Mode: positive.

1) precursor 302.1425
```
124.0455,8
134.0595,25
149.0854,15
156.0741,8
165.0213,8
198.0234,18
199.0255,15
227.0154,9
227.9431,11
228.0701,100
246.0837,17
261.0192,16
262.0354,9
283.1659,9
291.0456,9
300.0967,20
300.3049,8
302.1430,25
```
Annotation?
Tentative composition C14H24NO4S+. This scan alone may not settle the call. It comes off at 1.8 min.

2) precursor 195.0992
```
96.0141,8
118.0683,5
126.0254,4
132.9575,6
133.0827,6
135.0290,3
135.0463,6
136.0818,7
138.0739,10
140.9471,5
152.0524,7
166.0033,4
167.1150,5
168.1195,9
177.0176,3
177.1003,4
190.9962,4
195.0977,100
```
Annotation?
Tentative composition C9H16NaO3+. This scan alone may not settle the call. It comes off at 1.8 min.

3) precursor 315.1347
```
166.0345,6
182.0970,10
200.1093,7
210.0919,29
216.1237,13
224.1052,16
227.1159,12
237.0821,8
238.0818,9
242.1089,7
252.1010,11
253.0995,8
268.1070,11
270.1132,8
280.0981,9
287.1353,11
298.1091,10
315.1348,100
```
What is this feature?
Tentative composition C17H19N2O4+. This scan alone may not settle the call. It comes off at 1.8 min.

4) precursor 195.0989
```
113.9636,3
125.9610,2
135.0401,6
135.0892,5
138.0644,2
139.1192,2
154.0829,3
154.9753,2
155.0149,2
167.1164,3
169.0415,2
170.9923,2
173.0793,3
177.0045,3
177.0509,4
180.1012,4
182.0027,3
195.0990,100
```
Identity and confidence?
Tentative composition C9H16NaO3+. This scan alone may not settle the call. It comes off at 1.8 min.

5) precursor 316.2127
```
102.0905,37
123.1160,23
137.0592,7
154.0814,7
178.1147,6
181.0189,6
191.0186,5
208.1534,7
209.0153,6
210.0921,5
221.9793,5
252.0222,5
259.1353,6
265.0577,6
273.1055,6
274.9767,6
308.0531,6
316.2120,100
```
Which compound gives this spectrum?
Tentative composition C16H30NO5+. This scan alone may not settle the call. It comes off at 1.9 min.

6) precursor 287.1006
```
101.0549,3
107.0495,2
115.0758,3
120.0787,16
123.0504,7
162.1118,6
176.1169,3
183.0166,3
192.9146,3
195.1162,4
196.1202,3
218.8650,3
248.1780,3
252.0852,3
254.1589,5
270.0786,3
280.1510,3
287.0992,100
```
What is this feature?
Tentative composition C13H16N2NaO4+. It comes off at 1.9 min.

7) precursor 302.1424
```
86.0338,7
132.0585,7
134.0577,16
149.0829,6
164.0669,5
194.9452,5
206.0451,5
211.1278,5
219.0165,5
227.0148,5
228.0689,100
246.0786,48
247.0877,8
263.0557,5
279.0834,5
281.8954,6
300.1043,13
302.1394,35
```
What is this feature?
[M+H]+ of C14H23NO4S, probably Sulfonterol, CC(C)(C)NCC(O)c1ccc(O)c(CS(C)(=O)=O)c1. It comes off at 1.9 min.
Ranked candidates for C14H23NO4S [M+H]+: Sulfonterol, CC(C)(C)NCC(O)c1ccc(O)c(CS(C)(=O)=O)c1 0.85 | something else 0.15
Peak formulas, by exact mass: m/z 302.1394 precursor | m/z 246.0786 C10H16NO4S+ (*NCC(O)c1ccc(O)c(CS(C)(=O)=O)c1) | m/z 228.0689 C10H14NO3S+ (C4H10O lost)

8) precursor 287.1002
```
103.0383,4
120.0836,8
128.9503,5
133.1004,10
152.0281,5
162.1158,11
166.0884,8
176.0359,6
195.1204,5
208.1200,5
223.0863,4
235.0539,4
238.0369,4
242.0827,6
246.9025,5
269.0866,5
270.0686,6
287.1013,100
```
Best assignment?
Tentative composition C13H16N2NaO4+. This scan alone may not settle the call. It comes off at 1.9 min.

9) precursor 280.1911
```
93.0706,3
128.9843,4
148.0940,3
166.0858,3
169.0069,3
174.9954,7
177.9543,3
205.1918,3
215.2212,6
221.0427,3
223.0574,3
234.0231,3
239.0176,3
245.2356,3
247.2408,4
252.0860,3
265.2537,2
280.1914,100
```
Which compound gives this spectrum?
Tentative composition C16H26NO3+. This scan alone may not settle the call. It comes off at 1.9 min.

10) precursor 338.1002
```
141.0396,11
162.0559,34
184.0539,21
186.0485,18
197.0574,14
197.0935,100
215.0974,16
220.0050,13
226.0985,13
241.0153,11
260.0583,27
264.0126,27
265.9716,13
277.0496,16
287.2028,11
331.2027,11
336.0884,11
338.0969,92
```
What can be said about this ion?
Not annotated. It comes off at 1.9 min.

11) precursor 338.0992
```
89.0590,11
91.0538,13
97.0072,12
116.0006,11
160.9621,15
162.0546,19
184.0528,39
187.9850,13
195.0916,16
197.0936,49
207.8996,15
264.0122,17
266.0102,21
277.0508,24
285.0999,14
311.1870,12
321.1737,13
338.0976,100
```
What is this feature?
Small ions: 91.0538 C7H7+, 89.0590 C4H9O2+. It comes off at 1.9 min.

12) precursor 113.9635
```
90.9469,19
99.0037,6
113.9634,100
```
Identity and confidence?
Reads as inorganic or metal-containing ion. This scan alone may not settle the call. It comes off at 2.0 min.

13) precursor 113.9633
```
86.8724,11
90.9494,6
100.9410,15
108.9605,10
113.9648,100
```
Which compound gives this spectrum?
Reads as inorganic or metal-containing ion. It comes off at 2.0 min.

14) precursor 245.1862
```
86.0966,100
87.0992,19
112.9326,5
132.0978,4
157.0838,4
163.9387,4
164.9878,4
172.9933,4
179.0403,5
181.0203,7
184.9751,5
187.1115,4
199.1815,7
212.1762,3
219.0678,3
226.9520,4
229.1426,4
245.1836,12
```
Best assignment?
C12H25N2O3+; most likely C12H24N2O3 as [M+H]+. No structure assigned. This scan alone may not settle the call. It comes off at 2.1 min.
Ranked candidates for C12H24N2O3 [M+H]+: Leucylleucine, CC(C)CC(N)C(=O)NC(CC(C)C)C(=O)O 0.24 | H-Leu-Ile-OH, CCC(C)C(NC(=O)C(N)CC(C)C)C(=O)O 0.11 | H-Ile-Leu-OH, CCC(C)C(N)C(=O)NC(CC(C)C)C(=O)O 0.04 | something else 0.61
Peak formulas, by exact mass: m/z 245.1836 precursor | m/z 86.0966 C5H12N+ (C7H13NO3 lost)

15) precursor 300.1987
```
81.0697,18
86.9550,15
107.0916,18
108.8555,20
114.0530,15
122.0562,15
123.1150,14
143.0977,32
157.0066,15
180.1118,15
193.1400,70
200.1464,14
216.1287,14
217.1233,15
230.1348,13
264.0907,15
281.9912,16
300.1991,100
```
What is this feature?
Small ions: 81.0697 C6H9+. It comes off at 2.1 min.

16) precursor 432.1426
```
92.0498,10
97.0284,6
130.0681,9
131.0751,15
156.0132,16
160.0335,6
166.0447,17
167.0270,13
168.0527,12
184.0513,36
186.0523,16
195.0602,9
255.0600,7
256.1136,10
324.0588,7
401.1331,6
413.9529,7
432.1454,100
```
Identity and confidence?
Small ions: 97.0284 C5H5O2+, 92.0498 C6H6N+. It comes off at 2.1 min.

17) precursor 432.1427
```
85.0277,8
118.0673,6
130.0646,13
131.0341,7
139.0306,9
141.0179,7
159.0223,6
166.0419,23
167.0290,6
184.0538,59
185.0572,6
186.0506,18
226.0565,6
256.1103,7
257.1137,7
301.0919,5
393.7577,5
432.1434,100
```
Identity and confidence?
Precursor loses C6H8O6 to 256.1103. Small ions: 141.0179 C6H5O4+, 131.0341 C5H7O4+, 130.0646 C9H8N+. It comes off at 2.2 min.

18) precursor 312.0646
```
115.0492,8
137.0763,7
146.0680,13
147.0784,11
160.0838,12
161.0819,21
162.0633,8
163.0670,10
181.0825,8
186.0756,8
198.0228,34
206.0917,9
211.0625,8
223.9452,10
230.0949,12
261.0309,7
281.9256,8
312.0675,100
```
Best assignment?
Unknown. It comes off at 2.2 min.

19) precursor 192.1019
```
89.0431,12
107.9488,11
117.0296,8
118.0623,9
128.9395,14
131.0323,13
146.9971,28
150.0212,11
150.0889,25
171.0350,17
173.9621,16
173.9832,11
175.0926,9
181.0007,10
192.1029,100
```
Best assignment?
The ion is C11H14NO2+. This scan alone may not settle the call. Much of the strong signal is not assigned to this ion. It comes off at 2.2 min.

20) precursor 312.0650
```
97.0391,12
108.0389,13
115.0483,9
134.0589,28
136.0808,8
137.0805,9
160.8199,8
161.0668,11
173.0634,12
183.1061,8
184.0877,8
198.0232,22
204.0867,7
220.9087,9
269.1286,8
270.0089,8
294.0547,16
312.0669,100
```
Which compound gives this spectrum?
Precursor loses H2O to 294.0547. Small ions: 97.0391 C4H5N2O+. It comes off at 2.2 min.

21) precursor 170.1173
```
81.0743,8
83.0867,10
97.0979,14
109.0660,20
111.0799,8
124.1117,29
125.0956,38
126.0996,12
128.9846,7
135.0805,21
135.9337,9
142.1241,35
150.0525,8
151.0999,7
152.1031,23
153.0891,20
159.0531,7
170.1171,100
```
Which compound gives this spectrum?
The ion is C9H16NO2+. It comes off at 2.2 min.

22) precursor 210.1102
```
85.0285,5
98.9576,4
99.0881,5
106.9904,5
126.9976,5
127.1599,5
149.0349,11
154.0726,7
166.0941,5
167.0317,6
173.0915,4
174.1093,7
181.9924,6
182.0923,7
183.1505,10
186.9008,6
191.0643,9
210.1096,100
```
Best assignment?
Tentative composition C9H17NNaO3+. This scan alone may not settle the call. It comes off at 2.2 min.

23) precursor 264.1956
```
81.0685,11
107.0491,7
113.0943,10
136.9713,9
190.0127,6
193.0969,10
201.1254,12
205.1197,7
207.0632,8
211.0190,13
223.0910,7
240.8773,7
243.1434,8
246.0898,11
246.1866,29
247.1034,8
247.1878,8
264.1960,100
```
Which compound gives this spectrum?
The ion is C16H26NO2+. It comes off at 2.2 min.

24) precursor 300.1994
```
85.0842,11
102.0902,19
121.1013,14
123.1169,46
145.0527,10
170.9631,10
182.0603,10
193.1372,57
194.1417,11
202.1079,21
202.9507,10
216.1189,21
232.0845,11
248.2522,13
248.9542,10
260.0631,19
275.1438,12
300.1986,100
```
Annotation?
Small ions: 123.1169 C9H15+, 121.1013 C9H13+. It comes off at 2.3 min.

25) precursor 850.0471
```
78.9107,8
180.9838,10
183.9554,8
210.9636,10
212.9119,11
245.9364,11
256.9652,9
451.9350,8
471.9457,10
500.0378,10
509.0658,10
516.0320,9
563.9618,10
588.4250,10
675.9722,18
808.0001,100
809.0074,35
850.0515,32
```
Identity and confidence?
Precursor loses C3H6 to 808.0001. It comes off at 2.3 min.

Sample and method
Organism or sample type: Homo sapiens
MS platform: maXis 4G
Preparation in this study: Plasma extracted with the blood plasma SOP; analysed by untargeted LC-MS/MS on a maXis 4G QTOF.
Material: blood plasma
Clinical group: liver cirrhosis
Title: Nobel twin study blood plasma
